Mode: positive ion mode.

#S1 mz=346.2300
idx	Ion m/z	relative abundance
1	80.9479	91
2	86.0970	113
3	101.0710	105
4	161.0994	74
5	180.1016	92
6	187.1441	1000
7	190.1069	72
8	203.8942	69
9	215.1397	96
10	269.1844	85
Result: By mass alone: 101.0710 C4H9N2O+, 86.0970 C5H12N+. Observed at 2.6 min.

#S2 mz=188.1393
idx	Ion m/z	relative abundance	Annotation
1	58.0657	20
2	59.0496	63	C3H7O+
3	70.0656	36	C4H8N+
4	71.0607	116	C3H7N2+
5	72.0812	100	C4H10N+
6	72.9377	19
7	81.0334	15
8	84.0810	26	C5H10N+
9	86.0601	20
10	86.0966	129	C5H12N+
11	86.8801	23
12	88.0215	35
13	88.0869	24
14	100.0758	120	C5H10NO+ loss of C3H8N2O
15	101.0598	639	C5H9O2+ loss of C3H9N3
16	107.9390	16
17	118.0862	172	C5H12NO2+ loss of C3H6N2
18	128.0705	25
19	132.1021	63	C6H14NO2+ loss of C2H4N2
20	142.0865	39	C7H12NO2+ loss of CH6N2
21	142.1225	66
22	143.1185	66	C7H15N2O+ loss of CH3NO
23	146.9737	22
24	156.0364	18
25	164.9841	54
26	169.9905	22
27	171.1497	35
28	188.1396	1000	C8H18N3O2+ (precursor)
Result: Ion C8H18N3O2+, likely [M+H]+ of C8H17N3O2; structure open. Confidence 0.82. Observed at 0.5 min.
Ranked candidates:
- 5-[[amino(dimethylazaniumylidene)methyl]amino]pentanoate, C[N+](C)=C(N)NCCCCC(=O)O as [M]+: 0.06
- 5-[(N,N'-dimethylcarbamimidoyl)amino]pentanoic acid, CN=C(NC)NCCCCC(=O)O as [M+H]+: 0.04
- none of these: 0.90

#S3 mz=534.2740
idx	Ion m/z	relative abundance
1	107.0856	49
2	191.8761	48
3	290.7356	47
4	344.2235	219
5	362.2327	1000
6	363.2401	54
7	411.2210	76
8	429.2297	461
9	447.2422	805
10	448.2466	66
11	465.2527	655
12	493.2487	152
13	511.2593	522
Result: No confident match or formula. Observed at 4.5 min.

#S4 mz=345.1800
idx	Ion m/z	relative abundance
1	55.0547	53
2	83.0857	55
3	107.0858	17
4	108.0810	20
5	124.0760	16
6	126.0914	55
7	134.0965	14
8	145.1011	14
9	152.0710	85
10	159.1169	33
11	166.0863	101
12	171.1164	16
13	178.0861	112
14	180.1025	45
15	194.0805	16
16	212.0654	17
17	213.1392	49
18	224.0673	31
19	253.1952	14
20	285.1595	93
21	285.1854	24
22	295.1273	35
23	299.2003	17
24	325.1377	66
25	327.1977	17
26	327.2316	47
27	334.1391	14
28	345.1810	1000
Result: Formula candidates: C19H25N2O4+ (score 0.11, explains 71%). Neutral losses: C2H4O2 to 285.1595, C5H8O4 to 213.1392. By mass alone: 171.1164 C13H15+, 159.1169 C12H15+, 152.0710 C8H10NO2+, 145.1011 C11H13+, 134.0965 C9H12N+, 126.0914 C7H12NO+, 124.0760 C7H10NO+, 108.0810 C7H10N+, 107.0858 C8H11+, 83.0857 C6H11+, 55.0547 C4H7+. Observed at 3.9 min.

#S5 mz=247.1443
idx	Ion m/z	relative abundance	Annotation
1	84.9601	89
2	139.0865	245	C7H11N2O+
3	147.0551	24
4	149.1076	301	C9H13N2+ loss of C5H6O2
5	174.8999	33
6	175.0869	1000	C10H11N2O+ loss of C4H8O
7	176.0903	38
8	183.1014	23
9	188.1183	24
10	189.1028	160	C11H13N2O+ loss of C3H6O
11	192.9112	58
12	206.1292	565
13	220.9076	32
14	232.1086	693
Result: The ion is C14H19N2O2+. This scan alone may not settle the call. Confidence 0.95. Observed at 2.4 min.

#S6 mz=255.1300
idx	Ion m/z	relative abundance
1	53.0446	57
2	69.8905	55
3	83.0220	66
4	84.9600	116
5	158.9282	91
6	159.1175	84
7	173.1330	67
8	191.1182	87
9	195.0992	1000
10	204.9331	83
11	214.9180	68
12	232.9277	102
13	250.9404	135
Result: Unknown. Observed at 2.7 min.

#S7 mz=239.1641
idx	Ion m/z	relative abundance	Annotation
1	55.0548	169	C4H7+
2	67.0548	176	C5H7+
3	69.0703	132	C5H9+
4	79.0546	92	C6H7+
5	81.0336	84	C5H5O+
6	81.0703	112	C6H9+
7	87.0442	142	C4H7O2+
8	91.0546	164	C7H7+
9	93.0702	142	C7H9+
10	95.0857	333	C7H11+
11	97.0653	124	C6H9O+
12	105.0702	106	C8H9+
13	107.0858	84	C8H11+
14	109.1014	173	C8H13+
15	115.0394	102	C5H7O3+
16	119.0856	358	C9H11+
17	123.0811	120	C8H11O+
18	161.1326	146	C12H17+ loss of C2H6O3
19	175.1486	159	C13H19+ loss of CH2O2 + H2O
20	177.1279	134	C12H17O+ loss of C2H6O2
21	180.1386	1000
22	181.1415	101
23	185.1332	95	C14H17+ loss of 3 H2O
24	193.1590	139	C13H21O+ loss of CH2O2
25	203.1441	134	C14H19O+ loss of 2 H2O
26	221.1545	498	C14H21O2+ loss of H2O
27	222.1588	374
28	239.1641	368	C14H23O3+ (precursor)
Result: The ion is C14H23O3+. Confidence 1.00. Observed at 3.4 min.

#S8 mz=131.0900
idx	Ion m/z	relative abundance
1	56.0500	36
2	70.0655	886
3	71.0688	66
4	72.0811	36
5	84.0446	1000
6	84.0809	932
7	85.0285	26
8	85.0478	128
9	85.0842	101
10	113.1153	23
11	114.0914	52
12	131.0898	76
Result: Tentatively Pipecolic acid, O=C(O)C1CCCCN1 (C6H11NO2, [M+H]+). Likely class: Carboxylic acids and derivatives. What was isolated is the M+1 isotope of that ion. Confidence 0.60. Observed at 0.2 min.

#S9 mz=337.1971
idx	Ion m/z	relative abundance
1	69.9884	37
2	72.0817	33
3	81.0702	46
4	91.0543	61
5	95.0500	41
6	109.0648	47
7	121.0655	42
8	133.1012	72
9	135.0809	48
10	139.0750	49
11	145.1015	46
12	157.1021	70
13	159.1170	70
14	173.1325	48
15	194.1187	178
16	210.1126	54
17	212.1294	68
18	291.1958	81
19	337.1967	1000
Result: By mass alone: 173.1325 C13H17+, 159.1170 C12H15+, 145.1015 C11H13+, 135.0809 C9H11O+, 133.1012 C10H13+, 121.0655 C8H9O+, 109.0648 C7H9O+, 91.0543 C7H7+, 81.0702 C6H9+. Observed at 3.8 min.

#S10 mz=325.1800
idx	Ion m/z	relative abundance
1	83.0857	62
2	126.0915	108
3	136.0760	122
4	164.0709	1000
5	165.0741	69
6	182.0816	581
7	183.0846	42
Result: By mass alone: 136.0760 C8H10NO+, 126.0915 C7H12NO+, 83.0857 C6H11+. Observed at 2.8 min.

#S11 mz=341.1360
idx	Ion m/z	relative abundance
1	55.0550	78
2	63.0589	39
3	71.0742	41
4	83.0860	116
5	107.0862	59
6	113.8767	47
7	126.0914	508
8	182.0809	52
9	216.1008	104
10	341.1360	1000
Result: By mass alone: 126.0914 C7H12NO+, 107.0862 C8H11+, 83.0860 C6H11+. Observed at 3.4 min.

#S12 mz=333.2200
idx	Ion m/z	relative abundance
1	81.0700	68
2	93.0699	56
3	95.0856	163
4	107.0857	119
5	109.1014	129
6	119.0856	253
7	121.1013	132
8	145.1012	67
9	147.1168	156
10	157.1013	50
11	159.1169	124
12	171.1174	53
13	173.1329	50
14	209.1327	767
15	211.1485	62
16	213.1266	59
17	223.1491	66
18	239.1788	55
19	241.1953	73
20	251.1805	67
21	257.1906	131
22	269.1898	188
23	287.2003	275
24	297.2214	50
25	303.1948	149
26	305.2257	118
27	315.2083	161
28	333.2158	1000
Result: Neutral losses: CO to 305.2257. By mass alone: 173.1329 C13H17+, 171.1174 C13H15+, 159.1169 C12H15+, 157.1013 C12H13+, 147.1168 C11H15+, 145.1012 C11H13+, 121.1013 C9H13+, 119.0856 C9H11+, 109.1014 C8H13+, 107.0857 C8H11+, 95.0856 C7H11+, 93.0699 C7H9+, 81.0700 C6H9+. Observed at 4.0 min.

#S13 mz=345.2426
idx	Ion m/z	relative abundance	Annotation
1	81.0702	299	C6H9+
2	95.0856	259	C7H11+
3	105.0704	323	C8H9+
4	107.0857	170	C8H11+
5	109.1013	135	C8H13+
6	119.0857	137	C9H11+
7	121.1015	382	C9H13+
8	131.0853	151	C10H11+
9	133.1012	281	C10H13+
10	135.1172	156	C10H15+
11	147.1169	334	C11H15+
12	159.1169	841	C12H15+
13	161.1327	384	C12H17+
14	173.1327	159	C13H17+
15	213.0599	279
16	214.0613	269
17	229.1220	645	C15H17O2+
18	230.1256	1000
19	247.1335	574	C15H19O3+ loss of C7H14
20	248.1365	866
21	253.1960	756	C19H25+ loss of C3H8O3
22	271.2059	332	C19H27O+ loss of C3H6O2
23	281.2260	273	C21H29+ loss of CH2O2 + H2O
24	299.2361	286
25	309.2211	170	C22H29O+ loss of 2 H2O
26	327.2310	959
27	328.1286	807
28	345.2434	579	C22H33O3+ (precursor)
Result: The ion is C22H33O3+. Possibly formed in the source. Confidence 0.97. Observed at 4.1 min.

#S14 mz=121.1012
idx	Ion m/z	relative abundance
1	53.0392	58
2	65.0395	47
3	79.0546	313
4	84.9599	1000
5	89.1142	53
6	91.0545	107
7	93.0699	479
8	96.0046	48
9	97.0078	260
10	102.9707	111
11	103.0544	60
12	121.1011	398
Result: The ion is C9H13+. This scan alone may not settle the call. Observed at 2.6 min.

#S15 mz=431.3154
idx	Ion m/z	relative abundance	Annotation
1	81.0702	461	C6H9+
2	93.0702	142	C7H9+
3	95.0857	255	C7H11+
4	105.0699	101	C8H9+
5	107.0856	381	C8H11+
6	109.1013	483	C8H13+
7	119.0856	101	C9H11+
8	145.1014	314	C11H13+
9	157.1018	267	C12H13+
10	159.1171	320	C12H15+
11	169.1012	118	C13H13+
12	171.1164	214	C13H15+
13	173.1323	101	C13H17+
14	183.1167	112	C14H15+
15	195.1169	237	C15H15+
16	197.1321	130	C15H17+
17	199.1501	166
18	209.1322	109	C16H17+
19	211.1481	133	C16H19+
20	223.1480	293	C17H19+
21	251.1794	418
22	269.1913	244
23	281.2257	241
24	377.2834	604	C27H37O+ loss of 3 H2O
25	395.2941	948	C27H39O2+ loss of 2 H2O
26	396.3002	126
27	413.3074	1000
28	431.3174	688	C27H43O4+ (precursor)
Result: The ion is C27H43O4+. Confidence 1.00. Observed at 3.4 min.

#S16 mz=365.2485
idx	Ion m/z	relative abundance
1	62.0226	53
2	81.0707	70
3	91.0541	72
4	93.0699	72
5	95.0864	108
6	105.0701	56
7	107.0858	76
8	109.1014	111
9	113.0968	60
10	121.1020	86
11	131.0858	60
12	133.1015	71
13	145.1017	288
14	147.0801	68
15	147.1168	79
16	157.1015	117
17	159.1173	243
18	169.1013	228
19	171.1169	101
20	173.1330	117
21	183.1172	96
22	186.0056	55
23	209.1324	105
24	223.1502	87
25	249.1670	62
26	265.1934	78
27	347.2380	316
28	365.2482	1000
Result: Formula candidates: C25H33O2+ (score 0.79, explains 79%). Under C25H33O2+: assigned ions: 347.2380 C25H31O+, 209.1324 C16H17+, 183.1172 C14H15+, 173.1330 C13H17+, 171.1169 C13H15+, 169.1013 C13H13+, 159.1173 C12H15+, 157.1015 C12H13+, 147.1168 C11H15+, 147.0801 C10H11O+, 145.1017 C11H13+, 133.1015 C10H13+, 131.0858 C10H11+, 121.1020 C9H13+, 113.0968 C7H13O+, 109.1014 C8H13+, 107.0858 C8H11+, 105.0701 C8H9+, 95.0864 C7H11+, 93.0699 C7H9+, 91.0541 C7H7+, 81.0707 C6H9+. Neutral losses: H2O to 347.2380. Observed at 4.2 min.

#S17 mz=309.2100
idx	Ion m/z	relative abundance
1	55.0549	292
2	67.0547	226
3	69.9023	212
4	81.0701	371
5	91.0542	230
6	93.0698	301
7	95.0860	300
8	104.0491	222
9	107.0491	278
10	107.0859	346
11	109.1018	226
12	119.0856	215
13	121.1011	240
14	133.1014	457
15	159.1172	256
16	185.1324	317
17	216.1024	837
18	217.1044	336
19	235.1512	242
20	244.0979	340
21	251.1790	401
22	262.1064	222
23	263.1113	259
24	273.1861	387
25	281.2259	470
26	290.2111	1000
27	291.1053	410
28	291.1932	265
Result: By mass alone: 159.1172 C12H15+, 133.1014 C10H13+, 121.1011 C9H13+, 119.0856 C9H11+, 109.1018 C8H13+, 107.0859 C8H11+, 107.0491 C7H7O+, 104.0491 C7H6N+, 95.0860 C7H11+, 93.0698 C7H9+, 91.0542 C7H7+, 81.0701 C6H9+, 67.0547 C5H7+. Observed at 3.9 min.

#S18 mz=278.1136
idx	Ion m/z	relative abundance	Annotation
1	50.0312	21
2	68.9836	29
3	80.9480	47
4	91.9129	29
5	124.0872	50	C6H10N3+
6	156.0117	57
7	157.0449	27
8	164.0710	24
9	183.8350	24
10	198.1037	34
11	204.0445	53
12	208.0723	29
13	216.1135	1000	C12H14N3O+ loss of CH2O3
14	217.1162	39
15	242.0932	335	C13H12N3O2+ loss of 2 H2O
16	260.1027	210	C13H14N3O3+ loss of H2O
17	278.1128	127	C13H16N3O4+ (precursor)
Result: Ion C13H16N3O4+, likely [M+H]+ of C13H15N3O4; structure open. Confidence 0.71. Observed at 2.3 min.

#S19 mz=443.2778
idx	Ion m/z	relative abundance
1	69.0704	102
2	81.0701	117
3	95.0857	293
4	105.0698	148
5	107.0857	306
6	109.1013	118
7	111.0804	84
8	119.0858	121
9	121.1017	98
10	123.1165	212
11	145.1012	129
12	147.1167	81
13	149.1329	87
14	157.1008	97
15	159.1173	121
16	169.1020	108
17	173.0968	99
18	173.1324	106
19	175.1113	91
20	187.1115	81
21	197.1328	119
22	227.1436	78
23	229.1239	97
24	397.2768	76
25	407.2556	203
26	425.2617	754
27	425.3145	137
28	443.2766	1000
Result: By mass alone: 173.1324 C13H17+, 169.1020 C13H13+, 159.1173 C12H15+, 157.1008 C12H13+, 149.1329 C11H17+, 147.1167 C11H15+, 145.1012 C11H13+, 123.1165 C9H15+, 121.1017 C9H13+, 119.0858 C9H11+, 111.0804 C7H11O+, 109.1013 C8H13+, 107.0857 C8H11+, 105.0698 C8H9+, 95.0857 C7H11+, 81.0701 C6H9+, 69.0704 C5H9+. Observed at 4.6 min.

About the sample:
Species: Rattus norvegicus
Instrument: Q Exactive
Study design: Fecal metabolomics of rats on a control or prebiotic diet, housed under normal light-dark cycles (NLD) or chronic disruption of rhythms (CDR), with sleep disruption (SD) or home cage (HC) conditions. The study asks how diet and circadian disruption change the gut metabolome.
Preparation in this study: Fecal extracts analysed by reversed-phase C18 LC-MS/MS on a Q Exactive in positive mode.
Treatment: prebiotic diet
Material: feces
Setting: chronic disruption of rhythms
Title: ONR Primary - Rat - fecal
MassIVE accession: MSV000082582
